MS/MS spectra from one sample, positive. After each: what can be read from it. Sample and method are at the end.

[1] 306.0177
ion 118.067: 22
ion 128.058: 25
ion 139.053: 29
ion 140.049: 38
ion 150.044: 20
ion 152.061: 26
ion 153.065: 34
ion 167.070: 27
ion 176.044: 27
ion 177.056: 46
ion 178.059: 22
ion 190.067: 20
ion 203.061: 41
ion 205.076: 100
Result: Unassigned. Retention time: 1.5 min.

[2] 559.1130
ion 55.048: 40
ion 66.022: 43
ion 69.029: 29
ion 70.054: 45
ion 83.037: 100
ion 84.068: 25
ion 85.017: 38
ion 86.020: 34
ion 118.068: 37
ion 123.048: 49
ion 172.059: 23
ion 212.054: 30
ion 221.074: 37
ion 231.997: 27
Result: Tentatively Cevoglitazar, Cc1oc(-c2ccc(C(F)(F)F)cc2)nc1COc1ccc(S(=O)(=O)N2c3ccccc3CC2C(=O)O)cc1 (C27H21F3N2O6S, [M+H]+). Confidence 0.54. Retention time: 1.4 min.
Peak formulas, by exact mass: 86.020 = CH3F3N+ | 118.068 = C5H12NS+ | 123.048 = C4H11O2S+
Chance of each structure for C27H21F3N2O6S [M+H]+: Cevoglitazar, Cc1oc(-c2ccc(C(F)(F)F)cc2)nc1COc1ccc(S(=O)(=O)N2c3ccccc3CC2C(=O)O)cc1 (0.54) | Cc1oc(-c2ccc(C(F)(F)F)cc2)nc1COc1ccccc1S(=O)(=O)N1c2ccccc2CC1C(=O)O (0.07) | Cc1oc(-c2ccc(C(F)(F)F)cc2)nc1COc1ccc(S(=O)(=O)N2CC(C(=O)O)c3ccccc32)cc1 (0.05) | Cc1oc(-c2ccc(C(F)(F)F)cc2)nc1COc1ccc(S(=O)(=O)C2(C(=O)O)Cc3ccccc3N2)cc1 (0.03) | not listed (0.31)

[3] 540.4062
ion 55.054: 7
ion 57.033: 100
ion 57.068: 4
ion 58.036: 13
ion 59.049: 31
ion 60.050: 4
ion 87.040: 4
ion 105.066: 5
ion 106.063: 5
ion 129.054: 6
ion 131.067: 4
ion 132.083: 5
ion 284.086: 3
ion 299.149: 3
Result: Ion formula probably C27H58NO9+. Confidence 0.66. Retention time: 2.3 min.
Peak formulas, by exact mass: 55.054 = C4H7+ | 57.033 = C3H5O+ | 59.049 = C3H7O+ | 129.054 = C6H9O3+
Chance of each structure for C27H54O9 [M+NH4]+: C=CCOCC(C)OCC(C)OCC(C)OCC(C)OCC(C)OCC(C)OCC(C)OCC(C)O (in silico) (0.13) | not listed (0.87)

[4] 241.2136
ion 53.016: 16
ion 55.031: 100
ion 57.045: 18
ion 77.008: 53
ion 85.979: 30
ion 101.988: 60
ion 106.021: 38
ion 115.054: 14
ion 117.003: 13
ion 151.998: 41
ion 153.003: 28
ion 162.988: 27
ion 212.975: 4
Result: Ion formula probably C15H29O2+. This scan alone may not settle the call. Much of the strong signal is not assigned to this ion. Retention time: 2.1 min.

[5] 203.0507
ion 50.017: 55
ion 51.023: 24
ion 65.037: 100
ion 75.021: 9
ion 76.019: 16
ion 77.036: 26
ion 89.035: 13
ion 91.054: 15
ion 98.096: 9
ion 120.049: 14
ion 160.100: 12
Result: No annotation. Retention time: 0.3 min.

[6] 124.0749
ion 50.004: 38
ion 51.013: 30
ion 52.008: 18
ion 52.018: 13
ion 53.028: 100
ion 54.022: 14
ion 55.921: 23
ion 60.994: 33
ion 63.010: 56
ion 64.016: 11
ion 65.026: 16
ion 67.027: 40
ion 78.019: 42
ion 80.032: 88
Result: Ion formula probably C7H10NO+. Much of the strong signal is not assigned to this ion. Retention time: 1.3 min.

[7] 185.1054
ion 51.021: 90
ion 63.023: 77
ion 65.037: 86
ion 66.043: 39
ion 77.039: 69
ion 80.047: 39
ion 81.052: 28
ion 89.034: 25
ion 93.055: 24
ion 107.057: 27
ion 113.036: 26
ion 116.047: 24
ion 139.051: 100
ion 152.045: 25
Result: The ion is C12H13N2+. This scan alone may not settle the call. Much of the strong signal is not assigned to this ion. Retention time: 1.8 min.

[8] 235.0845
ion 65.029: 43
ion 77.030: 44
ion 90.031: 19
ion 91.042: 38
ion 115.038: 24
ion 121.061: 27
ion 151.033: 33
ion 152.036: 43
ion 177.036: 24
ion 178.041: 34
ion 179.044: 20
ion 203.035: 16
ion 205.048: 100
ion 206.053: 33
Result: Ion formula probably C15H11N2O+. This scan alone may not settle the call. Much of the strong signal is not assigned to this ion. Retention time: 1.4 min.

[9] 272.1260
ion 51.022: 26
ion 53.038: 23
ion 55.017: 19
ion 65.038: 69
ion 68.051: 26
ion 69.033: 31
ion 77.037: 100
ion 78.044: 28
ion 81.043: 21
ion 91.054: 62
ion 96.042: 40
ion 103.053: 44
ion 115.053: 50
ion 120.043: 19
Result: Ion formula probably C16H18NO3+. Confidence 0.57. Retention time: 1.0 min.
Peak formulas, by exact mass: 51.022 = C4H3+ | 53.038 = C4H5+ | 55.017 = C3H3O+ | 65.038 = C5H5+ | 69.033 = C4H5O+ | 77.037 = C6H5+ | 91.054 = C7H7+ | 103.053 = C8H7+ | 115.053 = C9H7+ | 120.043 = C7H6NO+

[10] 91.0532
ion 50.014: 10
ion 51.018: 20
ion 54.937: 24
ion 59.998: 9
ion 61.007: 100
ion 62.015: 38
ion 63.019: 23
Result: Ion formula probably C7H7+. Confidence 0.83. Retention time: 1.8 min.

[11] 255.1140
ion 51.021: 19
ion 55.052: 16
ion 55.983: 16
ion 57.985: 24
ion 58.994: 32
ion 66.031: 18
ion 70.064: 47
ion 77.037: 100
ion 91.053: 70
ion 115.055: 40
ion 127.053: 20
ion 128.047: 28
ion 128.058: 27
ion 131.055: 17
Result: Ion formula probably C15H15N2O2+. This scan alone may not settle the call. Confidence 0.70. Retention time: 1.6 min.
Peak formulas, by exact mass: 51.021 = C4H3+ | 70.064 = C4H8N+ | 77.037 = C6H5+ | 91.053 = C7H7+ | 115.055 = C9H7+ | 127.053 = C10H7+ | 128.047 = C9H6N+

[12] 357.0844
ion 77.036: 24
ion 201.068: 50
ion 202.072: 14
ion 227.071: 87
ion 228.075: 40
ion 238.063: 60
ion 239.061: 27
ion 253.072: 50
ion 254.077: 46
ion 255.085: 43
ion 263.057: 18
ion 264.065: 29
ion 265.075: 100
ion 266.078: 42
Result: Tentative formulas, best first: C13H17N4O6S+ (score 0.18, explains 93%). Retention time: 2.1 min.

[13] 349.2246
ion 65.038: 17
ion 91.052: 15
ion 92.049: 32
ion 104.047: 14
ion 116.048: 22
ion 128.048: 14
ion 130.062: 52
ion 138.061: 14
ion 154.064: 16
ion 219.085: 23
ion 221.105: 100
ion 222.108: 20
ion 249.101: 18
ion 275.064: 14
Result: Ion formula probably C23H29N2O+. Another ion of the same compound would help confirm this. Confidence 0.59. Retention time: 1.8 min.
Peak formulas, by exact mass: 65.038 = C5H5+ | 92.049 = C6H6N+ | 116.048 = C8H6N+ | 128.048 = C9H6N+ | 154.064 = C11H8N+ | 221.105 = C15H13N2+ | 249.101 = C16H13N2O+

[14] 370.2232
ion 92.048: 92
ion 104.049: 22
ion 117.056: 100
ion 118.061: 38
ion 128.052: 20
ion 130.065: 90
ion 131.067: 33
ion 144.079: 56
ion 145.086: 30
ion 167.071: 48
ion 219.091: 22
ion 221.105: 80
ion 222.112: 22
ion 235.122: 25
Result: Ion formula probably C19H32NO6+. The call may need more than this one scan. Confidence 0.59. Retention time: 1.5 min.
Peak formulas, by exact mass: 117.056 = C5H9O3+ | 145.086 = C7H13O3+ | 167.071 = C9H11O3+ | 222.112 = C12H16NO3+

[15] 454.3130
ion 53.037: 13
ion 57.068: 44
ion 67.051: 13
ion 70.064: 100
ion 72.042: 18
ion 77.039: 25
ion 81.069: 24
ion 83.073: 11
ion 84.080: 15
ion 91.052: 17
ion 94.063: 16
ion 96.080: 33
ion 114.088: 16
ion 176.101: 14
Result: Fragments with one fitting formula: 84.080 C5H10N+, 77.039 C6H5+, 70.064 C4H8N+, 57.068 C4H9+. Retention time: 2.2 min.

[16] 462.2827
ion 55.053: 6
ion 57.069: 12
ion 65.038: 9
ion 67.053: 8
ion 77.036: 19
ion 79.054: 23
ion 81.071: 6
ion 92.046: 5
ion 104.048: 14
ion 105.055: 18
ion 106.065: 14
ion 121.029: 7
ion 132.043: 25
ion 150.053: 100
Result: Fragments with one fitting formula: 81.071 C6H9+, 57.069 C4H9+, 55.053 C4H7+. Retention time: 2.6 min.

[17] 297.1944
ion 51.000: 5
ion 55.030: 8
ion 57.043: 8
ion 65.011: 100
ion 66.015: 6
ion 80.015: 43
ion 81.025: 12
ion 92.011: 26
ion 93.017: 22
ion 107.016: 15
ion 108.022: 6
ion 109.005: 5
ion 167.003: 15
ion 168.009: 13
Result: The ion is C19H25N2O+. This scan alone may not settle the call. Much of the strong signal is not assigned to this ion. Retention time: 2.4 min.

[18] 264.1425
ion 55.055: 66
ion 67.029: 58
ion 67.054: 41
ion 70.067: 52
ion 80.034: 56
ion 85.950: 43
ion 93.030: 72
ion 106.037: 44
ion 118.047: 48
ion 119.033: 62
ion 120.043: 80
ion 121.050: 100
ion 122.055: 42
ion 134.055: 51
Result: Fragments with one fitting formula: 67.029 C3H3N2+, 55.055 C4H7+. Retention time: 0.6 min.

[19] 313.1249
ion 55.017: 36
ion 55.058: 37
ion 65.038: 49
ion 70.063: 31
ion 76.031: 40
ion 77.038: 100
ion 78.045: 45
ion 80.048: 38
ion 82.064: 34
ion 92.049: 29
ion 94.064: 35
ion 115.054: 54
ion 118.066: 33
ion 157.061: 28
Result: Fragments with one fitting formula: 55.017 C3H3O+. Retention time: 1.6 min.

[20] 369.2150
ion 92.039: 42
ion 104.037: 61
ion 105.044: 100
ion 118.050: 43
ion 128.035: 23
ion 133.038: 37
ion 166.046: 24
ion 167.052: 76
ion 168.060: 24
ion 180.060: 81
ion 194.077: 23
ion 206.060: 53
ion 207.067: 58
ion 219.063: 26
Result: Ion formula probably C22H29N2O3+. This scan alone may not settle the call. Much of the strong signal is not assigned to this ion. Retention time: 1.4 min.

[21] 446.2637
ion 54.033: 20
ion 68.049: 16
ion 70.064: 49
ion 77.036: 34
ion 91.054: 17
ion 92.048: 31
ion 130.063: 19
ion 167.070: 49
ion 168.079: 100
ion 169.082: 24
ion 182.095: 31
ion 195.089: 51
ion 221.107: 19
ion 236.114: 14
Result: Fragments with one fitting formula: 91.054 C7H7+, 70.064 C4H8N+, 54.033 C3H4N+. Retention time: 1.7 min.

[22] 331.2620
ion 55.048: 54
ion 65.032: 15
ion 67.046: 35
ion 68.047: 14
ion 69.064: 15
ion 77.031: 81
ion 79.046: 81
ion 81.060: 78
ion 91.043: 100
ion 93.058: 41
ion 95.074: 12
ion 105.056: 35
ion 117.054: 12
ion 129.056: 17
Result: The ion is C22H35O2+. This scan alone may not settle the call. Much of the strong signal is not assigned to this ion. Retention time: 2.0 min.

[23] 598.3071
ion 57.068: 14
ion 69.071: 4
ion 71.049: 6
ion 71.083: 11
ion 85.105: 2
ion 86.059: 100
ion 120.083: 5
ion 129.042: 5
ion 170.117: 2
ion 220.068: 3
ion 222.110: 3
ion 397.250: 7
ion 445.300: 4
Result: Fragments with one fitting formula: 86.059 C4H8NO+, 57.068 C4H9+. Retention time: 3.1 min.

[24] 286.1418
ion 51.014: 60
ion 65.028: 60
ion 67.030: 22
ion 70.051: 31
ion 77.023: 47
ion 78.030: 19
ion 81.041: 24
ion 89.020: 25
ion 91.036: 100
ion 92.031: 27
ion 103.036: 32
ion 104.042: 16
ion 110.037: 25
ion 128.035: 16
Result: Fragments with one fitting formula: 77.023 C2H5O3+, 67.030 C3H3N2+. Retention time: 1.1 min.

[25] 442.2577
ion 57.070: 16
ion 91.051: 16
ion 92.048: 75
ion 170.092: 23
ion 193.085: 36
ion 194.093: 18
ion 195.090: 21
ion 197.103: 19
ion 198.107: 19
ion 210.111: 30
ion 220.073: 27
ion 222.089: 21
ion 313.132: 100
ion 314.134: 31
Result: Fragments with one fitting formula: 57.070 C4H9+. Retention time: 2.7 min.

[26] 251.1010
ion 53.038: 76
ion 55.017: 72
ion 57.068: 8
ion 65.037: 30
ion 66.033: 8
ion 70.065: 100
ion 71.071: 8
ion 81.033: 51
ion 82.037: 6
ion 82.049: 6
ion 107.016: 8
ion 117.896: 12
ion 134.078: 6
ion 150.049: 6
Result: Fragments with one fitting formula: 70.065 C4H8N+, 55.017 C3H3O+. Retention time: 1.1 min.

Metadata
Species: Antarctic bacteria
Acquired on: Agilent QTOF
Run details: medium: YES
Study: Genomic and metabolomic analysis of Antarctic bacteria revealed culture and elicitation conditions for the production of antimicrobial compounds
